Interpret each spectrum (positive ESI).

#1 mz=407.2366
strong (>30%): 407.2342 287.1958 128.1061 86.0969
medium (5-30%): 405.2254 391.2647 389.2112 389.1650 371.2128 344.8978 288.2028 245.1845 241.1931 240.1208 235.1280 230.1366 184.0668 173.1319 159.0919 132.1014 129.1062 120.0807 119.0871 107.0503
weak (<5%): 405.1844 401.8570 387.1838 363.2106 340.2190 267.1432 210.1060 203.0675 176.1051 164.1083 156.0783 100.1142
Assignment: Precursor loses 2 H2O to 371.2128, C6H10O5 to 245.1845. Fragment formulas: 287.1958 C14H27N2O4+, 245.1845 C12H25N2O3+, 128.1061 C7H14NO+, 86.0969 C5H12N+. Ion formula probably C18H35N2O8+. tR 3.3 min.

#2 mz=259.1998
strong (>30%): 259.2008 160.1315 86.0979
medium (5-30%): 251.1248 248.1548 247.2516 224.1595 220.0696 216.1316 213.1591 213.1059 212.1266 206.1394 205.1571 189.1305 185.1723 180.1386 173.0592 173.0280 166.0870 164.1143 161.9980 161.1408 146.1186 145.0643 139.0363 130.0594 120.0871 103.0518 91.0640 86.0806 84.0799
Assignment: Precursor loses C2H6O to 213.1591. Ion formula probably C13H27N2O3+. This scan alone may not settle the call. tR 3.3 min.

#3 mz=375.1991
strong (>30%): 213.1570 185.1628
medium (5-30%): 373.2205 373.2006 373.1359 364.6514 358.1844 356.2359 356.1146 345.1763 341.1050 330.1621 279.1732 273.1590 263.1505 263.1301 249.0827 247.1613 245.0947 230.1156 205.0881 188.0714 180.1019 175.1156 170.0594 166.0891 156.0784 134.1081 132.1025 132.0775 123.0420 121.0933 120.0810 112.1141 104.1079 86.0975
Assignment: Ion formula probably C19H27N4O4+. This scan alone may not settle the call. tR 3.3 min.
Possible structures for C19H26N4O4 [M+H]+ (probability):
- CCC(C)C(NC(=O)CNC(=O)C(N)Cc1c[nH]c2ccccc12)C(=O)O (0.09)
- CC(C)CC(NC(=O)C(Cc1c[nH]c2ccccc12)NC(=O)CN)C(=O)O (0.07)
- CCC(C)C(NC(=O)C(Cc1c[nH]c2ccccc12)NC(=O)CN)C(=O)O (0.06)
- CC(C)CC(NC(=O)CNC(=O)C(N)Cc1c[nH]c2ccccc12)C(=O)O (0.04)
- CCC(C)C(NC(=O)C(N)Cc1c[nH]c2ccccc12)C(=O)NCC(=O)O (0.03)
- not listed (0.71)

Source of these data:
Species: Mus musculus
MS platform: maXis
Preparation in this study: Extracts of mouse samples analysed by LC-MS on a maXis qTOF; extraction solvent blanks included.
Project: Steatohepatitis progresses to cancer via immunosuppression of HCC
Keywords: HCC, NAFLD, NASH
Accession: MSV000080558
